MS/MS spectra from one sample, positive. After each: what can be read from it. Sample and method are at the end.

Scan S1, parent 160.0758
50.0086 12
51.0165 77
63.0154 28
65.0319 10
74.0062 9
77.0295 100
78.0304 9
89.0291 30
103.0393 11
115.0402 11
Tentative composition C10H10NO+. Much of the strong signal is not assigned to this ion. Eluted at 0.5 min.

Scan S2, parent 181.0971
51.0126 11
56.0423 9
67.0299 21 C3H3N2+
67.0413 17
68.0359 16
70.0529 100
71.0542 19
81.0190 10
122.0375 8
155.8679 10
The ion is C9H13N2O2+. This scan alone may not settle the call. Eluted at 0.5 min.

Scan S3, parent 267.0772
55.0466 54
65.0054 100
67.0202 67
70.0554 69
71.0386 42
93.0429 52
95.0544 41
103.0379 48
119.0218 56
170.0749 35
Tentative composition C15H11N2O3+. This scan alone may not settle the call. Much of the strong signal is not assigned to this ion. Eluted at 0.6 min.

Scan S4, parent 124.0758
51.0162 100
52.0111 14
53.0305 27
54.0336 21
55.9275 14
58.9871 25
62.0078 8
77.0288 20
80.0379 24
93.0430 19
Tentative composition C7H10NO+. This scan alone may not settle the call. Much of the strong signal is not assigned to this ion. Eluted at 0.6 min.

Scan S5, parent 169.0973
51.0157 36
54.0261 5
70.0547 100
Tentative composition C8H13N2O2+. This scan alone may not settle the call. Much of the strong signal is not assigned to this ion. Eluted at 0.6 min.

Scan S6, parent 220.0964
51.0226 100 C4H3+
53.0389 100 C4H5+
65.0386 43 C5H5+
77.0380 48 C6H5+
94.0611 57
104.0480 48 C7H6N+
104.0608 51
117.0563 42
123.0641 49
130.0627 42
Tentative composition C12H14NO3+. Eluted at 0.7 min.

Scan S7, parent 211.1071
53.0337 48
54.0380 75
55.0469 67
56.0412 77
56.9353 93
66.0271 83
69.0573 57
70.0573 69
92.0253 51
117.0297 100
Tentative composition C10H15N2O3+. This scan alone may not settle the call. Much of the strong signal is not assigned to this ion. Eluted at 0.7 min.

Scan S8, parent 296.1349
69.0345 16 C4H5O+
71.0028 24
71.0505 26 C4H7O+
93.0190 50
94.0272 48
120.0272 100
121.0352 69
122.0444 59
123.0508 32
164.0704 27 C9H10NO2+
Likely N6,N6-Dimethyladenosine, CN(C)c1ncnc2c1ncn2C1OC(CO)C(O)C1O (C12H17N5O4, [M+H]+). This scan alone may not settle the call. Eluted at 0.7 min.
Ranked candidates for C12H17N5O4 [M+H]+: N6,N6-Dimethyladenosine, CN(C)c1ncnc2c1ncn2C1OC(CO)C(O)C1O (72%); none of these (28%)

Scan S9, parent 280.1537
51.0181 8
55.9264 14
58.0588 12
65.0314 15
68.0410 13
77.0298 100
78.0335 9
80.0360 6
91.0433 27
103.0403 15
Tentative composition C13H23NNaO4+. Another ion of the same compound would help confirm this. Much of the strong signal is not assigned to this ion. Eluted at 0.7 min.

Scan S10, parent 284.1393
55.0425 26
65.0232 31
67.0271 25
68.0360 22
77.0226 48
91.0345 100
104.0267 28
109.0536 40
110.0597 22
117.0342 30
The ion is C16H18N3O2+. This scan alone may not settle the call. Eluted at 0.8 min.

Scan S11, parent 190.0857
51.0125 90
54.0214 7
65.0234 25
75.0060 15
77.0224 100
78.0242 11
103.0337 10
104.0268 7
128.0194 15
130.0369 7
The ion is C11H12NO2+. This scan alone may not settle the call. Much of the strong signal is not assigned to this ion. Eluted at 0.8 min.

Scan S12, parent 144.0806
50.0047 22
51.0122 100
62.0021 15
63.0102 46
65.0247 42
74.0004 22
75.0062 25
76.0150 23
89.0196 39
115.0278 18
The ion is C10H10N+. This scan alone may not settle the call. Much of the strong signal is not assigned to this ion. Eluted at 0.8 min.

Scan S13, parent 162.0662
51.0117 28
52.0079 100
55.9241 23
60.9972 32
64.0041 29
65.0119 53 C3HN2+ (loss of C5H7NO)
66.0206 31
67.0298 26 C3H3N2+ (loss of C5H5NO)
78.0162 26
93.0207 23
Likely formula C8H7N3O ([M+H]+, ion C8H8N3O+). This scan alone may not settle the call. Eluted at 0.8 min.
Ranked candidates for C8H7N3O [M+H]+: 1-([1,2,4]triazolo[1,5-a]pyridin-2-yl)ethanone, CC(=O)c1nc2ccccn2n1 (13%); none of these (87%)

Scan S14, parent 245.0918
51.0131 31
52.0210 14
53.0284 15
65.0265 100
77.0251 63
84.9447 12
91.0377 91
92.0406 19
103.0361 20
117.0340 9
Formula candidates: C13H13N2O3+, score 0.66. Top candidate: [M+H]+ of C13H12N2O3. Under C13H13N2O3+: main product ions: 117.0340 C8H5O+, 91.0377 C3H7O3+. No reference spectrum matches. Eluted at 0.8 min.

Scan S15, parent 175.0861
51.0227 100 C4H3+
52.0171 18 C3H2N+
53.0399 18 C4H5+
62.0142 29
63.0238 32 C5H3+
65.0391 56 C5H5+
77.0378 95 C6H5+ (loss of C4H6N2O)
91.0529 15 C7H7+ (loss of C3H4N2O)
102.0337 12 C7H4N+ (loss of C3H7NO)
103.0246 12
Likely formula C10H10N2O ([M+H]+, ion C10H11N2O+). Eluted at 0.9 min.

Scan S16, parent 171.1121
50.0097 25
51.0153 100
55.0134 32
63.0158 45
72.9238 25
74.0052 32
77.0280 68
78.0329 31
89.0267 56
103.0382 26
Tentative composition C8H15N2O2+. This scan alone may not settle the call. Much of the strong signal is not assigned to this ion. Eluted at 0.9 min.

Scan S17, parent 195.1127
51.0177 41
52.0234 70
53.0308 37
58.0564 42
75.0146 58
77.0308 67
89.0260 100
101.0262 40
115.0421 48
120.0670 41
Tentative composition C10H15N2O2+. This scan alone may not settle the call. Much of the strong signal is not assigned to this ion. Eluted at 0.9 min.

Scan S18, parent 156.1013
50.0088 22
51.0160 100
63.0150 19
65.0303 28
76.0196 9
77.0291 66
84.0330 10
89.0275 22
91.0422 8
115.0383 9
Tentative composition C8H14NO2+. This scan alone may not settle the call. Much of the strong signal is not assigned to this ion. Eluted at 0.9 min.

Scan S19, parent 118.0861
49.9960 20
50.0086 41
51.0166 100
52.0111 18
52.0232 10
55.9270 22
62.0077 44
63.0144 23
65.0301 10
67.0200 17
The ion is C5H12NO2+. This scan alone may not settle the call. Much of the strong signal is not assigned to this ion. Eluted at 0.9 min.

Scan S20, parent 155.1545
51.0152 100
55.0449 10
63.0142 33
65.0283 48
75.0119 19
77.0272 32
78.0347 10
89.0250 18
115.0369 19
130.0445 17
Tentative composition C9H19N2+. This scan alone may not settle the call. Much of the strong signal is not assigned to this ion. Eluted at 0.9 min.

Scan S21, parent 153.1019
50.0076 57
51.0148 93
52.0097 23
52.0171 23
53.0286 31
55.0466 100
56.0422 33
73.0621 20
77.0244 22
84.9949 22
Tentative composition C8H13N2O+. This scan alone may not settle the call. Much of the strong signal is not assigned to this ion. Eluted at 0.9 min.

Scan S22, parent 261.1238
51.0110 16
53.0260 15
65.0243 13 CH5O3+
70.0494 72
77.0223 100 C2H5O3+
78.0241 19
79.0373 20 C2H7O3+
81.0270 8
91.0342 21
107.0265 31
Likely cyclo(tyrosyl-prolyl), O=C1NC(Cc2ccc(O)cc2)C(=O)N2CCCC12 or a close isomer (C14H16N2O3, [M+H]+). This scan alone may not settle the call. Eluted at 0.9 min.
Ranked candidates for C14H16N2O3 [M+H]+: cyclo(tyrosyl-prolyl), O=C1NC(Cc2ccc(O)cc2)C(=O)N2CCCC12 (83%); none of these (17%)

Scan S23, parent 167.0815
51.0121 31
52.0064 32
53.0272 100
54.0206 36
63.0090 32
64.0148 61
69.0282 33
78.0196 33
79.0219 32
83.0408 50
Formula: undetermined. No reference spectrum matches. Eluted at 1.0 min.

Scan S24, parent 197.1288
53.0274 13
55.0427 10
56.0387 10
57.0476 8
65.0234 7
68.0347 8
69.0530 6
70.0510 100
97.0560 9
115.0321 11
Tentative composition C10H17N2O2+. This scan alone may not settle the call. Eluted at 1.0 min.
Ranked candidates for C10H16N2O2 [M+H]+: 2-(pyrrolidine-1-carbonyl)pyrrolidine-1-carbaldehyde, O=CN1CCCC1C(=O)N1CCCC1 (12%); none of these (88%)

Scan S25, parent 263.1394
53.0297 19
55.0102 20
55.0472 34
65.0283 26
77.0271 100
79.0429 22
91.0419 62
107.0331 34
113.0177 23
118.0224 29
The ion is C14H19N2O3+. This scan alone may not settle the call. Eluted at 1.0 min.

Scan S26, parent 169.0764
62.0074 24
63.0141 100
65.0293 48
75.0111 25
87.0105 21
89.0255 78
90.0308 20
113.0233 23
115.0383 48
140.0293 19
The ion is C11H9N2+. This scan alone may not settle the call. Much of the strong signal is not assigned to this ion. Eluted at 1.0 min.

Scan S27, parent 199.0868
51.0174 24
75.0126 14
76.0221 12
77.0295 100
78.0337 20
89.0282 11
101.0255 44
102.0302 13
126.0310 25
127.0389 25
The ion is C12H11N2O+. This scan alone may not settle the call. Much of the strong signal is not assigned to this ion. Eluted at 1.0 min.

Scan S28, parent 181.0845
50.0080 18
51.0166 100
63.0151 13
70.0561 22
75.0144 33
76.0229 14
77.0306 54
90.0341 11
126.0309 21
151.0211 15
Tentative composition C10H13O3+. This scan alone may not settle the call. Much of the strong signal is not assigned to this ion. Eluted at 1.0 min.

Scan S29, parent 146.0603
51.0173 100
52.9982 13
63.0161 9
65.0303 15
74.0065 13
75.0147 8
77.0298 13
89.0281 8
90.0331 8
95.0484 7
The ion is C9H8NO+. Much of the strong signal is not assigned to this ion. Eluted at 1.0 min.

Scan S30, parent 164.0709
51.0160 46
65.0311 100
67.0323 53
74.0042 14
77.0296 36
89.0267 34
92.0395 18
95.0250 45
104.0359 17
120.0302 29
Tentative composition C9H10NO2+. This scan alone may not settle the call. Much of the strong signal is not assigned to this ion. Eluted at 1.1 min.

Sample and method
Source: Antarctic bacteria
Mass spectrometer: Agilent QTOF
Sample: medium: M2; treatment: lipopolysaccharide (LPS)
Study: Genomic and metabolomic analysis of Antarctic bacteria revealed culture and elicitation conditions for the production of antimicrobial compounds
